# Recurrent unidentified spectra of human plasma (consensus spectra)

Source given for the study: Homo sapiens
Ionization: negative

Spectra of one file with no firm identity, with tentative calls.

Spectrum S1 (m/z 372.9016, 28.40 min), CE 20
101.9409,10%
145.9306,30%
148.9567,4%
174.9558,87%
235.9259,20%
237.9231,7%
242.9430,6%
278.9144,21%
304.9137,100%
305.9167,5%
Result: Reads as inorganic or metal-containing ion.

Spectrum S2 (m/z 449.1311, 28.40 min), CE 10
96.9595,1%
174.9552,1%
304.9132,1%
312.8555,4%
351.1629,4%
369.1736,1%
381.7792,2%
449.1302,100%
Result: Likely formula C19H30O8S2 ([M-H]-, ion C19H29O8S2-). This scan alone may not settle the call.
Peaks: 449.1302: C19H29O8S2- (precursor) | 369.1736: C19H29O5S- (SO3 lost) | 351.1629: C19H27O4S- (H2O4S lost) | 174.9552: CH3O8S- | 96.9595: HO4S-
Chance of each structure for C19H30O8S2 [M-H]-: androstenediol (3beta,17beta) disulfate, CC12CCC(OS(=O)(=O)O)CC1=CCC1C2CCC2(C)C(OS(=O)(=O)O)CCC12 39% | CC12CCC(O)C=C1CCC1C2CCC2(C)C(OS(=O)(=O)OS(=O)(=O)O)CCC12 3% | other 58%

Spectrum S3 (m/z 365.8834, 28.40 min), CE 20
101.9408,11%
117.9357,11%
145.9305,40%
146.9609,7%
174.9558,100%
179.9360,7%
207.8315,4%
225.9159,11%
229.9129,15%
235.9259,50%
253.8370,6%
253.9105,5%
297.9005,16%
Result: Reads as inorganic or metal-containing ion.

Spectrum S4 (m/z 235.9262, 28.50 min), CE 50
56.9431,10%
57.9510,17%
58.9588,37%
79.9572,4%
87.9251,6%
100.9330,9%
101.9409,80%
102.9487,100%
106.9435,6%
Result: Reads as inorganic or metal-containing ion.

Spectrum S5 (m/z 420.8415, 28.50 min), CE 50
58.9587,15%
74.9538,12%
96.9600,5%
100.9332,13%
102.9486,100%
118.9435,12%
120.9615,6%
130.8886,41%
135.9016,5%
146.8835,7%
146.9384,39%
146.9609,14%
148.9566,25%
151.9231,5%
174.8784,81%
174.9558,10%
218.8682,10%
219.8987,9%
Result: Reads as inorganic or metal-containing ion.

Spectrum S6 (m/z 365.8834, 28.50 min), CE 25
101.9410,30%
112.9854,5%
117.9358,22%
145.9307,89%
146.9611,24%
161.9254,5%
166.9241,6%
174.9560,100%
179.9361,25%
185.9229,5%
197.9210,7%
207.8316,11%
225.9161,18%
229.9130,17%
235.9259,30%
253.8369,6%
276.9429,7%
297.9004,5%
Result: Reads as inorganic or metal-containing ion.

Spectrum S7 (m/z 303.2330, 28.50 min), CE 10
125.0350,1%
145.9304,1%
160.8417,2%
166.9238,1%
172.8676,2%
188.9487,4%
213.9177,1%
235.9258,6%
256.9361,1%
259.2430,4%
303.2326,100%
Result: The ion is C20H31O2-.

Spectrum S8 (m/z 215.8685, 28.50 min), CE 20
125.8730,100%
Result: Reads as inorganic or metal-containing ion.
